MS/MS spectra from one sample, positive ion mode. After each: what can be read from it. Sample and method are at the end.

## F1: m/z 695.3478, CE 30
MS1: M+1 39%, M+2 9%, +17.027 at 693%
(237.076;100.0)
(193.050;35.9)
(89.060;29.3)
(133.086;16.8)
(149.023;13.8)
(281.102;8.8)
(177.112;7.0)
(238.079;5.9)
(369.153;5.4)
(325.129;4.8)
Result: C32H55O16+; most likely C32H54O16 as [M+H]+. No structure assigned. Estimated probability 0.82. It comes off at 581 s.
Structure candidates for C32H54O16 [M+H]+, most likely first: 0.06 O=C(OCCOCCOCCOCCOCCOCCO)c1ccc(C(=O)OCCOCCOCCOCCOCCOCCO)cc1 (in silico); 0.04 O=C(OCCOCCOCCOCCOCCOCCO)c1ccccc1C(=O)OCCOCCOCCOCCOCCOCCO (in silico); 0.90 something else
Assigned peaks: m/z 89.060 C4H9O2+; m/z 133.086 C6H13O3+; m/z 149.023 C8H5O3+; m/z 177.112 C8H17O4+; m/z 193.050 C10H9O4+; m/z 237.076 C12H13O5+; m/z 281.102 C14H17O6+; m/z 325.129 C16H21O7+; m/z 369.153 C18H25O8+

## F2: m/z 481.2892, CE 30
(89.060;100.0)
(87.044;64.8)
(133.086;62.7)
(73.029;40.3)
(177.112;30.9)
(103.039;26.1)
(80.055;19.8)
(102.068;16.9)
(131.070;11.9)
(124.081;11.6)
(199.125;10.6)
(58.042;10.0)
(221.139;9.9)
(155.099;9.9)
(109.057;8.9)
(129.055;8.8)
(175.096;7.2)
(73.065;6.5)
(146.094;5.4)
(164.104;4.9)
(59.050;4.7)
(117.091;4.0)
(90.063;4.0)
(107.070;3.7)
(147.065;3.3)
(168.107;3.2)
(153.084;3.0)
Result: Small ions: 133.086 C6H13O3+, 131.070 C6H11O3+, 129.055 C6H9O3+, 103.039 C4H7O3+, 89.060 C4H9O2+, 87.044 C4H7O2+, 73.065 C4H9O+, 73.029 C3H5O2+. Possible markers: 133.086 (polyethylene glycol unit), 89.060 (polyethylene glycol unit). The spectrum may be mixed. It comes off at 579 s.

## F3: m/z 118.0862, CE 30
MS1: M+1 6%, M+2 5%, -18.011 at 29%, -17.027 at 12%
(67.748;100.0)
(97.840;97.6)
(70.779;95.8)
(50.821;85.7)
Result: Best ion formula, uncertain: C5H12NO2+. A better scan would help confirm this. Much of the strong signal is not assigned to this ion. It comes off at 581 s.

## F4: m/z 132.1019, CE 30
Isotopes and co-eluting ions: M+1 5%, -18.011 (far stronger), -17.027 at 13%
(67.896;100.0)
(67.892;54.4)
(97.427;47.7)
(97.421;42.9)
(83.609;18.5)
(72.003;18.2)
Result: The ion is C6H14NO2+. Much of the strong signal is not assigned to this ion. It comes off at 580 s.

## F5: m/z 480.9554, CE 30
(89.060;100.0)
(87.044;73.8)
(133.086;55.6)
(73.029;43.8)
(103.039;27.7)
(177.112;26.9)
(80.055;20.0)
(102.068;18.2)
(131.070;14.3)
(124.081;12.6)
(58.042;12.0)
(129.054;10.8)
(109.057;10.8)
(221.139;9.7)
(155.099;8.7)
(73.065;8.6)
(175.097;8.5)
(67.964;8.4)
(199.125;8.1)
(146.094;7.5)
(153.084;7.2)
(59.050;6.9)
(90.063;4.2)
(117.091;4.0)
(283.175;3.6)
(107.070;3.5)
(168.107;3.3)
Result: Small ions: 133.086 C6H13O3+, 131.070 C6H11O3+, 103.039 C4H7O3+, 89.060 C4H9O2+, 87.044 C4H7O2+, 73.065 C4H9O+, 73.029 C3H5O2+, 59.050 C3H7O+. Possible markers: 133.086 (polyethylene glycol unit), 89.060 (polyethylene glycol unit). The spectrum may be mixed. It comes off at 579 s.

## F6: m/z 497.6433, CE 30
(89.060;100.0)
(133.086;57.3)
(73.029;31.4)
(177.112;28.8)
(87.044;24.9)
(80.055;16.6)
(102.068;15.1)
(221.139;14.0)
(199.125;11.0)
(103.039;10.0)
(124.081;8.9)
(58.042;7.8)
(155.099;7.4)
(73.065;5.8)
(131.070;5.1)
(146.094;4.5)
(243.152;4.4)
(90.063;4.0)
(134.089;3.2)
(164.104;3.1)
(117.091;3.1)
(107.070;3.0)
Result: Small ions: 133.086 C6H13O3+, 131.070 C6H11O3+, 103.039 C4H7O3+, 89.060 C4H9O2+, 87.044 C4H7O2+, 73.065 C4H9O+, 73.029 C3H5O2+. Possible markers: 133.086 (polyethylene glycol unit), 89.060 (polyethylene glycol unit). The spectrum may be mixed. It comes off at 579 s.

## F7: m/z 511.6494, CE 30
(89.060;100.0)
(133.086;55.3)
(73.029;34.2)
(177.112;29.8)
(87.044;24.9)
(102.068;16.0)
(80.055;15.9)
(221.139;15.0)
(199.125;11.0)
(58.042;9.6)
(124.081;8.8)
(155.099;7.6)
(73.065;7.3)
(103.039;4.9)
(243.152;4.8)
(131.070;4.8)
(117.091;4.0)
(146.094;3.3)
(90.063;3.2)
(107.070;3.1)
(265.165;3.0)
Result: Likely multiply charged ion. This ion alone may not settle the call. Estimated probability 0.90. The spectrum may be mixed. It comes off at 581 s.

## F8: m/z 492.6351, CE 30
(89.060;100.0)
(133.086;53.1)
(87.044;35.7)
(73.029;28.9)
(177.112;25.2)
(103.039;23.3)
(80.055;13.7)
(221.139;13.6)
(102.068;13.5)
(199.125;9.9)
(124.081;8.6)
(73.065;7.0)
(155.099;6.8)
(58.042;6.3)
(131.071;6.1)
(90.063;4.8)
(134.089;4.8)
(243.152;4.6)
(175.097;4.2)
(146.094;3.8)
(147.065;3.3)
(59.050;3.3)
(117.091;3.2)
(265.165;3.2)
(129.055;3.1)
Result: Small ions: 133.086 C6H13O3+, 131.071 C6H11O3+, 103.039 C4H7O3+, 89.060 C4H9O2+, 87.044 C4H7O2+, 73.065 C4H9O+, 73.029 C3H5O2+. Possible markers: 133.086 (polyethylene glycol unit), 89.060 (polyethylene glycol unit). The spectrum may be mixed. It comes off at 578 s.

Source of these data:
Acquired on: Thermo Scientific Q Exactive Plus
